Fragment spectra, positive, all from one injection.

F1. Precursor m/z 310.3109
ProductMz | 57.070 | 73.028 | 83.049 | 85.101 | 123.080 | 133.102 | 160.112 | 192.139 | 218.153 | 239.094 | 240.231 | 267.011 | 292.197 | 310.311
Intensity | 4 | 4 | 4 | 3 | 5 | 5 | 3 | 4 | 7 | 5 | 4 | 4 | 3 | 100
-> Best ion formula, uncertain: C20H40NO+.

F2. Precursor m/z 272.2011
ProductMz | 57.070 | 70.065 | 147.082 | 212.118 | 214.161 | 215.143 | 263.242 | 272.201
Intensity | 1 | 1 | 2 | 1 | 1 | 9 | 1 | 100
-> Best ion formula, uncertain: C18H26NO+.

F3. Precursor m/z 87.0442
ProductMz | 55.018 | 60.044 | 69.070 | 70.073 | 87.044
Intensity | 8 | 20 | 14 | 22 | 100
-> Mass differences fit CH4O to 55.018. Ion C4H7O2+, likely [M+H]+ of C4H6O2; structure open.
